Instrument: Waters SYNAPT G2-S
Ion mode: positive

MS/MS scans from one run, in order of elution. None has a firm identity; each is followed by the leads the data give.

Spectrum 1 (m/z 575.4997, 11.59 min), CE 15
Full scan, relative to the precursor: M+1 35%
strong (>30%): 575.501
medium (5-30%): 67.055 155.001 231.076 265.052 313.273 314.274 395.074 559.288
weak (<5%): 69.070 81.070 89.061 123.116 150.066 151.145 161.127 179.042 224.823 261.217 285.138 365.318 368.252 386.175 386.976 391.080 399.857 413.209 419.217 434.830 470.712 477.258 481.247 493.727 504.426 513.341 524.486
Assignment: No confident match or formula.

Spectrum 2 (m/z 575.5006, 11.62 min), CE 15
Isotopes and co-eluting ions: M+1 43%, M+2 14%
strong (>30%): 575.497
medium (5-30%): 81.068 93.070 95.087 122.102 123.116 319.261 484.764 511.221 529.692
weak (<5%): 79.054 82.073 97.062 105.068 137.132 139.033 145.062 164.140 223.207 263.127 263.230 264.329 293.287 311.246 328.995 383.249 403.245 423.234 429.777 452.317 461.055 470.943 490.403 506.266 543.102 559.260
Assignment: Ion formula probably C37H67O4+. The call may need more than this one scan.

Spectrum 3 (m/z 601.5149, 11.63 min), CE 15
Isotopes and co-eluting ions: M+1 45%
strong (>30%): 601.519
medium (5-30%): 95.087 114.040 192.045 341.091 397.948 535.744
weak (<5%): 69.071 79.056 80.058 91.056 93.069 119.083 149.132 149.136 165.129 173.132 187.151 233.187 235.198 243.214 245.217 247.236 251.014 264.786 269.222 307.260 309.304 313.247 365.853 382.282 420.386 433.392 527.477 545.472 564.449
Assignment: No annotation.

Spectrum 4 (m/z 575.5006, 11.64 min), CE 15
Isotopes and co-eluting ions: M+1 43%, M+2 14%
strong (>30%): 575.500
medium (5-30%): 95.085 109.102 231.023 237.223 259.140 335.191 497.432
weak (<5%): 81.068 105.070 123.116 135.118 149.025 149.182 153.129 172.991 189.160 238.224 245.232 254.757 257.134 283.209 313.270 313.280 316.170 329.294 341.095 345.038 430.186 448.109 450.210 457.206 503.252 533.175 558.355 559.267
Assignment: Ion formula probably C37H67O4+. The call may need more than this one scan.

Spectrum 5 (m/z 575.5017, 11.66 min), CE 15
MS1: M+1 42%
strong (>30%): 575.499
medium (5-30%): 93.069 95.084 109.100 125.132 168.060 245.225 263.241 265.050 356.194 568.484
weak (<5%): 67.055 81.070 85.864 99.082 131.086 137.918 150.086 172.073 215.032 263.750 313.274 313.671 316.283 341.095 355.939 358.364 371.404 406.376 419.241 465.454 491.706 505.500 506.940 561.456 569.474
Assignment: Ion formula probably C37H67O4+.

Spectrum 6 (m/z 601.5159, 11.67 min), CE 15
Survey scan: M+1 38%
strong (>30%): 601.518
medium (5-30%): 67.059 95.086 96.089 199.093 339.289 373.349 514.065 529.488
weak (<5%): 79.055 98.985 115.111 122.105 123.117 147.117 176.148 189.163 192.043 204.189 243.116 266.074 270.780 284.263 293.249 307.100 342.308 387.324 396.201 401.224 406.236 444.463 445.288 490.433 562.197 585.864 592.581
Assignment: No confident match or formula.

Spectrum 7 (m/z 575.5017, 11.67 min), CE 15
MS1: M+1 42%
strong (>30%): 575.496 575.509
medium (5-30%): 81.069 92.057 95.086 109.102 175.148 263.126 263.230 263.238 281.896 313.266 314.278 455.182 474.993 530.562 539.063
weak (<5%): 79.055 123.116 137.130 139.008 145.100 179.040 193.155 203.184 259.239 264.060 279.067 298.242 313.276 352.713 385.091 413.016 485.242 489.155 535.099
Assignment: Ion formula probably C37H67O4+. The call may need more than this one scan.

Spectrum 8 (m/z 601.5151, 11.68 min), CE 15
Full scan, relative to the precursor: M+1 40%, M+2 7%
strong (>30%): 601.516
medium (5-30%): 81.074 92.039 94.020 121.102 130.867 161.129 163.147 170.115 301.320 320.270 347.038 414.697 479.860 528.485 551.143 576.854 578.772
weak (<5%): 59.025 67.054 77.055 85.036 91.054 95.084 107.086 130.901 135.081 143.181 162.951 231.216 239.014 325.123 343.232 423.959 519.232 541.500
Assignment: Unassigned.

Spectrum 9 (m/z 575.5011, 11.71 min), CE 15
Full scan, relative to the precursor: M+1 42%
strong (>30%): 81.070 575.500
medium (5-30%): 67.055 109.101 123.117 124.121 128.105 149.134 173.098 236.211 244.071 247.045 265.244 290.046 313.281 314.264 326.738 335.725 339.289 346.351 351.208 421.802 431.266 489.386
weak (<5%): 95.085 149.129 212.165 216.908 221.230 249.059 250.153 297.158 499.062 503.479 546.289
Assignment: Ion formula probably C37H67O4+. The call may need more than this one scan.

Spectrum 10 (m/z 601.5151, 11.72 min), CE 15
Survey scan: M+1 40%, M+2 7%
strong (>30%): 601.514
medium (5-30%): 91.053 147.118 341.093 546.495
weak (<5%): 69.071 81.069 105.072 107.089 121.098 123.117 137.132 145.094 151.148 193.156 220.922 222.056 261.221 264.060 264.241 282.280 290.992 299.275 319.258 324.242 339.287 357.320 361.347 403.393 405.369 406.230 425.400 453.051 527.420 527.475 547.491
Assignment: Not annotated.

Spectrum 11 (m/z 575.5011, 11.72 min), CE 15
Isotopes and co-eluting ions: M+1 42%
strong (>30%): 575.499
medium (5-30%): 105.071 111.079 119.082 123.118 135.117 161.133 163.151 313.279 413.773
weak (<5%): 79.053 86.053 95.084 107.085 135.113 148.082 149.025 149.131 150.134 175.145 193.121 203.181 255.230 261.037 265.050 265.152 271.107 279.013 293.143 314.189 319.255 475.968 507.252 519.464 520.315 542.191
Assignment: Not annotated.

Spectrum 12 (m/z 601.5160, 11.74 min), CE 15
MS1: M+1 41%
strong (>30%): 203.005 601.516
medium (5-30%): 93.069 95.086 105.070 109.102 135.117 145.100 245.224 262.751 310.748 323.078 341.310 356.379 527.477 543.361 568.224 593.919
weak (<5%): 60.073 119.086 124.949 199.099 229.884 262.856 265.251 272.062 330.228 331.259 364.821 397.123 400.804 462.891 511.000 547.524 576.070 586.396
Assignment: Unassigned.

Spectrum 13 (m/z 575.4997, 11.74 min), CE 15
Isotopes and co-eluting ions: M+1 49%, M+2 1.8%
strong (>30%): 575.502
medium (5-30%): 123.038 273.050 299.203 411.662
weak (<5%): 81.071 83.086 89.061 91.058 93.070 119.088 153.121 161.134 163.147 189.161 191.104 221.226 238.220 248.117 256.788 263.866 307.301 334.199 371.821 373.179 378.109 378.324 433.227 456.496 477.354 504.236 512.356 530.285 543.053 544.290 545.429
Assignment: Unknown.

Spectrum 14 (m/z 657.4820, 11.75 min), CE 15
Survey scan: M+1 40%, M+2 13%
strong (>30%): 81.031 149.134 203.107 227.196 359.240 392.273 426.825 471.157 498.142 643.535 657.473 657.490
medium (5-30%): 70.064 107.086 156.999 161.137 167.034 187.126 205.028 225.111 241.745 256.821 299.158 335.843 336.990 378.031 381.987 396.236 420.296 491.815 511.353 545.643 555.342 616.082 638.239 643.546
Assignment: Unknown.

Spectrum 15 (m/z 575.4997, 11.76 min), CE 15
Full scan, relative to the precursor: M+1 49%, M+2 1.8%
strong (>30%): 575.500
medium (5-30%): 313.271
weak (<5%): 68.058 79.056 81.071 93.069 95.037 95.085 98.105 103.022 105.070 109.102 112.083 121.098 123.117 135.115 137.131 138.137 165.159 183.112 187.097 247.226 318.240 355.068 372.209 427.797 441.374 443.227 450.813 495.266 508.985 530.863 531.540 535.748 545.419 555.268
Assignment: Unknown.

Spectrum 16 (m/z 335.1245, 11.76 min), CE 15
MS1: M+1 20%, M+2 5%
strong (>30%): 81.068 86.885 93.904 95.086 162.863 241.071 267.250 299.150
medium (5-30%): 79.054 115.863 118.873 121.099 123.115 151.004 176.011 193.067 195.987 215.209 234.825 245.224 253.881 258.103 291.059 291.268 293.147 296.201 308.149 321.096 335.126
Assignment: No confident match or formula.
